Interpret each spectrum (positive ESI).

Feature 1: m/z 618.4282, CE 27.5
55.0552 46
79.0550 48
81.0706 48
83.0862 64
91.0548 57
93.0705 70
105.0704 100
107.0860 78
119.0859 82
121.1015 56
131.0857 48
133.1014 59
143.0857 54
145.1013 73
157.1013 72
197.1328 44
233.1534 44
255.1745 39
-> Small ions: 119.0859 C9H11+, 107.0860 C8H11+, 105.0704 C8H9+.

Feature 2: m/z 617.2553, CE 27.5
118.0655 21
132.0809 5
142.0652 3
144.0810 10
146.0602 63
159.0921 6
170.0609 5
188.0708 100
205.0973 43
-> Small ions: 159.0921 C10H11N2+, 144.0810 C10H10N+, 118.0655 C8H8N+.

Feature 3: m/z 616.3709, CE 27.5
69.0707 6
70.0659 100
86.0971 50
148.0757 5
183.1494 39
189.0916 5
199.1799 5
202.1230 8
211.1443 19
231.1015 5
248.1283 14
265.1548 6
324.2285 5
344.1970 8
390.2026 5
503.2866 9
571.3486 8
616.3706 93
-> Main product ions: 86.0971 C5H12N+, 70.0659 C4H8N+. Likely formula C32H49N5O7 ([M+H]+, ion C32H50N5O7+). Likely class: Carboxylic acids and derivatives. (p = 0.83).

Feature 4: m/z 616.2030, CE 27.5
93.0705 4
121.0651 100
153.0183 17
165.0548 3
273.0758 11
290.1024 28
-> Tentative formulas, best first: C30H34NO13+ (score 0.78, explains 100%). If C30H34NO13+: main product ions: 290.1024 C15H16NO5+, 273.0758 C15H13O5+, 153.0183 C7H5O4+, 121.0651 C8H9O+.

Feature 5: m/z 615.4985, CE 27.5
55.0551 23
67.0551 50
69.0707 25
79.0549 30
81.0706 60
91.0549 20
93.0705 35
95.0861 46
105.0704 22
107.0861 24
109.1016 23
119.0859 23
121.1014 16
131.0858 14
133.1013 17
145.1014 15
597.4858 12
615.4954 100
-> Small ions: 107.0861 C8H11+, 95.0861 C7H11+, 93.0705 C7H9+.

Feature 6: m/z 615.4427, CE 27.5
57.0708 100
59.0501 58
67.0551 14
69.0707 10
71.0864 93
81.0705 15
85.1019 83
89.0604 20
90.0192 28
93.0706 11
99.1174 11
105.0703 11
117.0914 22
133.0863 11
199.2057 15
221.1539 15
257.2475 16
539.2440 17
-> Small ions: 133.0863 C6H13O3+, 117.0914 C6H13O2+, 81.0705 C6H9+.

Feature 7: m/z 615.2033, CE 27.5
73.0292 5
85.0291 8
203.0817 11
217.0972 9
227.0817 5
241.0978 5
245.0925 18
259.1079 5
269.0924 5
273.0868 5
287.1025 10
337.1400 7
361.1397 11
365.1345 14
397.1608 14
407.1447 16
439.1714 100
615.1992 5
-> Tentative formulas, best first: C26H35N2O15+ (score 0.43, explains 93%). Losses from the precursor: C6H8O6 to 439.1714. Small ions: 85.0291 C4H5O2+.

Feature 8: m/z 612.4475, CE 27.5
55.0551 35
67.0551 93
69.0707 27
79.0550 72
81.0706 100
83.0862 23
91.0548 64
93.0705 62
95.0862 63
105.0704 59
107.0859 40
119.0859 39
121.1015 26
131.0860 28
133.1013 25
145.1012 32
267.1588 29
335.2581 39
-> Peaks explained: 81.0706 C6H9+, 67.0551 C5H7+. Likely formula C34H58O8 ([M+NH4]+, ion C34H62NO8+). (p = 0.79).

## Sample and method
Species named by the depositors: Calliandra haematocephala
Acquired on: Q Exactive
Dataset: Reference metabolome of Calliandra haematocephala, several tissues, redundant spectra removed
